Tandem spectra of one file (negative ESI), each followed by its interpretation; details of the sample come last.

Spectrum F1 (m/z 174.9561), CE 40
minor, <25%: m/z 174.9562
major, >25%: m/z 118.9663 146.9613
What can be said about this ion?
Reads as inorganic or metal-containing ion. A better scan would help confirm this. (p = 0.77). tR 7.9 min.

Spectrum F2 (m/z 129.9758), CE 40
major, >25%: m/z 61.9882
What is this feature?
Reads as inorganic or metal-containing ion. A better scan would help confirm this. (p = 0.78). tR 8.0 min.

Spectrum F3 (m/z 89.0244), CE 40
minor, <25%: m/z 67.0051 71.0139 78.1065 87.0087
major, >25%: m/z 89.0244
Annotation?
[M-H]- of C3H6O3; a weak lead is Dihydroxyacetone, O=C(CO)CO or something close to it. tR 8.0 min.

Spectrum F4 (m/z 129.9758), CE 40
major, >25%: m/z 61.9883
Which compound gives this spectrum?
Reads as inorganic or metal-containing ion. A better scan would help confirm this. (p = 0.78). tR 8.1 min.

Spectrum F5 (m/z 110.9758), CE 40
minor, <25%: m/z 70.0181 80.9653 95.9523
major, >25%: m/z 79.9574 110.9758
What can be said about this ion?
[M-H]- of CH4O4S; a weak lead is Methyl bisulfate, COS(=O)(=O)O or something close to it. Class: Organic sulfuric acids and derivatives. (p = 0.52). tR 8.2 min.
Candidates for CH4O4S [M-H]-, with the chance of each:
Methyl bisulfate, COS(=O)(=O)O 0.48
other 0.52
Peak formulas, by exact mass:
110.9758 = precursor
80.9653 = HO3S- (loss of CH2O)

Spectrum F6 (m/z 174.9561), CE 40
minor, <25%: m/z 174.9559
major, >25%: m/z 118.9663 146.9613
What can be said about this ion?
Reads as calcium adduct ion (CaC3H3O6-). A better scan would help confirm this. (p = 0.87). tR 8.2 min.

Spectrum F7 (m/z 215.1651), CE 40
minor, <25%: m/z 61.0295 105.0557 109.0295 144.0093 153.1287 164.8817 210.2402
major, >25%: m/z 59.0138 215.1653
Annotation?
Likely 3-hydroxylauric acid, CCCCCCCCCC(O)CC(=O)O or a close isomer (C12H24O3, [M-H]-). (p = 0.74). tR 8.2 min.
Candidates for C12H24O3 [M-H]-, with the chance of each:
3-hydroxylauric acid, CCCCCCCCCC(O)CC(=O)O 0.74
other 0.26
Peak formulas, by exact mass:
215.1653 = precursor
153.1287 = C10H17O- (loss of C2H6O2)
105.0557 = C4H9O3-
61.0295 = C2H5O2-
59.0138 = C2H3O2-

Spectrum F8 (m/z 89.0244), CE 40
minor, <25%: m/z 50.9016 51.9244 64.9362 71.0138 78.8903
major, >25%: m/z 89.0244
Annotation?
Composition C3H5O3-; not identified further. Possibly formed in the source. tR 8.2 min.

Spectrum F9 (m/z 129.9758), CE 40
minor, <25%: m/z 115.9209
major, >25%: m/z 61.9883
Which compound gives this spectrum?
Reads as inorganic or metal-containing ion. A better scan would help confirm this. (p = 0.78). tR 8.2 min.

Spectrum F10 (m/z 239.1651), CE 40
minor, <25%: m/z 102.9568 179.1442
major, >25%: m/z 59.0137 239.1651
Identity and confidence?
Likely formula C14H24O3 ([M-H]-, ion C14H23O3-). A better scan would help confirm this. (p = 0.71). tR 8.2 min.
Peak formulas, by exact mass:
239.1651 = precursor
179.1442 = C12H19O- (loss of C2H4O2)
59.0137 = C2H3O2-

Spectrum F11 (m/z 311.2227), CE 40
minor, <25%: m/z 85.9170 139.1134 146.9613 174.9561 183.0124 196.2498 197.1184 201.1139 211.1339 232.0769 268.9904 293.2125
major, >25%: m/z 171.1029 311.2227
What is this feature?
Likely formula C18H32O4 ([M-H]-, ion C18H31O4-). Class: Fatty Acyls. (p = 0.96). tR 8.2 min.
Peak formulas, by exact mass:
311.2227 = precursor
293.2125 = C18H29O3- (loss of H2O)
211.1339 = C12H19O3-
201.1139 = C10H17O4-
197.1184 = C11H17O3-
171.1029 = C9H15O3-
139.1134 = C9H15O-

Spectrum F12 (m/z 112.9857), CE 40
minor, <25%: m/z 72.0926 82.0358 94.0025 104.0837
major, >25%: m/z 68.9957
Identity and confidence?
Tentatively Trifluoroacetic acid, O=C(O)C(F)(F)F (C2HF3O2, [M-H]-). Class: Carboxylic acids and derivatives. (p = 0.60). tR 8.3 min.
Candidates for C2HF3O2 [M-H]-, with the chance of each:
Trifluoroacetic acid, O=C(O)C(F)(F)F 0.60
2,2-difluoro-2-hydroxyacetyl fluoride, O=C(F)C(O)(F)F 0.11
3,3,4-trifluorodioxetane, FC1OOC1(F)F 0.05
other 0.24
Peak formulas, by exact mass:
68.9957 = CF3- (loss of CO2)

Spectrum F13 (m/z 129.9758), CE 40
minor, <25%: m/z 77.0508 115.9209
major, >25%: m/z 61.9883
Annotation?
Reads as inorganic or metal-containing ion. A better scan would help confirm this. (p = 0.78). tR 8.3 min.

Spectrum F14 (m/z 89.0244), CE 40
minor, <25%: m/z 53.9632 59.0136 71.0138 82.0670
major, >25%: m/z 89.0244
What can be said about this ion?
[M-H]- of C3H6O3; a weak lead is Glyceraldehyde, O=CC(O)CO or something close to it. Class: Organooxygen compounds. (p = 0.52). tR 8.3 min.
Candidates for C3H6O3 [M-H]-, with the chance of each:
Glyceraldehyde, O=CC(O)CO 0.41
3-(hydroxymethyl)oxiran-2-ol, OCC1OC1O 0.07
2-(hydroxymethyl)oxiran-2-ol, OCC1(O)CO1 0.07
other 0.45
Peak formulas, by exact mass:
89.0244 = precursor
71.0138 = C3H3O2- (loss of H2O)
59.0136 = C2H3O2- (loss of CH2O)

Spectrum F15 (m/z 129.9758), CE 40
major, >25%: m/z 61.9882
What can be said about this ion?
Reads as inorganic or metal-containing ion. A better scan would help confirm this. (p = 0.78). tR 8.4 min.

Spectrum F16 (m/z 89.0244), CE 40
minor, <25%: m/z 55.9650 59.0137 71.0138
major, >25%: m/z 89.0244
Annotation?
Likely formula C3H6O3 ([M-H]-, ion C3H5O3-). (p = 0.89). tR 8.4 min.
Candidates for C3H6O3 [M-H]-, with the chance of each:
2-(hydroxymethyl)oxiran-2-ol, OCC1(O)CO1 0.27
3-(hydroxymethyl)oxiran-2-ol, OCC1OC1O 0.15
Glyceraldehyde, O=CC(O)CO 0.13
Dihydroxyacetone, O=C(CO)CO 0.05
other 0.40
Peak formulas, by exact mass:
89.0244 = precursor
71.0138 = C3H3O2- (loss of H2O)
59.0137 = C2H3O2- (loss of CH2O)

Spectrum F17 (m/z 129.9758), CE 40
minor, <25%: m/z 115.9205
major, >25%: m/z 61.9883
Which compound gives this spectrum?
Reads as inorganic or metal-containing ion. A better scan would help confirm this. (p = 0.78). tR 8.4 min.

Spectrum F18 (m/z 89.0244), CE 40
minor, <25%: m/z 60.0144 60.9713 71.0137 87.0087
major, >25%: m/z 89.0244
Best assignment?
Tentatively Lactic acid, CC(O)C(=O)O (C3H6O3, [M-H]-). tR 8.4 min.

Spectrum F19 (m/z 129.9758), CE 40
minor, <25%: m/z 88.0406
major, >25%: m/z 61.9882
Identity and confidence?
Reads as inorganic or metal-containing ion. A better scan would help confirm this. (p = 0.78). tR 8.5 min.

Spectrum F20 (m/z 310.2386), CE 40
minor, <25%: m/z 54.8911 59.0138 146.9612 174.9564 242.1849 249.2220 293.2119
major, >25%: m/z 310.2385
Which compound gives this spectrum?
Best ion formula, uncertain: C18H32NO3-. A better scan would help confirm this. (p = 0.76). tR 8.5 min.
Peak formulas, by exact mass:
310.2385 = precursor
293.2119 = C18H29O3- (loss of NH3)
249.2220 = C17H29O- (loss of CH3NO2)
59.0138 = C2H3O2-

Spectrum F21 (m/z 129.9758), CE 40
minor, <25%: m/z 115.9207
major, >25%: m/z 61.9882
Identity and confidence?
Reads as inorganic or metal-containing ion. A better scan would help confirm this. (p = 0.78). tR 8.5 min.

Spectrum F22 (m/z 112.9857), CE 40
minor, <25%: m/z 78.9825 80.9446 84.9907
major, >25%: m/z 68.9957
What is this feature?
Tentatively Trifluoroacetic acid, O=C(O)C(F)(F)F (C2HF3O2, [M-H]-). Class: Carboxylic acids and derivatives. (p = 0.51). tR 8.5 min.
Candidates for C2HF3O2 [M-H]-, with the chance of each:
Trifluoroacetic acid, O=C(O)C(F)(F)F 0.51
2,2-difluoro-2-hydroxyacetyl fluoride, O=C(F)C(O)(F)F 0.17
3,3,4-trifluorodioxetane, FC1OOC1(F)F 0.03
other 0.29
Peak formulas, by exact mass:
84.9907 = CF3O- (loss of CO)
68.9957 = CF3- (loss of CO2)

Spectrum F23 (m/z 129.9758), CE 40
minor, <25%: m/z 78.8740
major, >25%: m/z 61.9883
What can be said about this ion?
Reads as inorganic or metal-containing ion. A better scan would help confirm this. (p = 0.78). tR 8.6 min.

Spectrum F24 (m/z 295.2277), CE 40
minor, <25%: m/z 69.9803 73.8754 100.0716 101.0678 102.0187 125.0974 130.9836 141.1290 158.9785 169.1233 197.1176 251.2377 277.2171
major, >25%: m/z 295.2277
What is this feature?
Composition C18H31O3-; not identified further. A better scan would help confirm this. tR 8.6 min.

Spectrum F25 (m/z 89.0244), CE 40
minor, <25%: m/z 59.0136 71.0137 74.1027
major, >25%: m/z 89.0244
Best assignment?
Likely formula C3H6O3 ([M-H]-, ion C3H5O3-). (p = 0.89). tR 8.6 min.
Candidates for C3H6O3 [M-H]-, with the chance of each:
2-(hydroxymethyl)oxiran-2-ol, OCC1(O)CO1 0.27
3-(hydroxymethyl)oxiran-2-ol, OCC1OC1O 0.15
Glyceraldehyde, O=CC(O)CO 0.13
other 0.45
Peak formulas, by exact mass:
89.0244 = precursor
71.0137 = C3H3O2- (loss of H2O)
59.0136 = C2H3O2- (loss of CH2O)

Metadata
Organism or sample type: Mus musculus
Mass spectrometer: Thermo Q Exactive HF hybrid Orbitrap
Treatment: cold exposure 4 C
Genotype: wild type
Time: 2 days
Method: negative mode, BEH C18
Material: brown adipose tissue
Title: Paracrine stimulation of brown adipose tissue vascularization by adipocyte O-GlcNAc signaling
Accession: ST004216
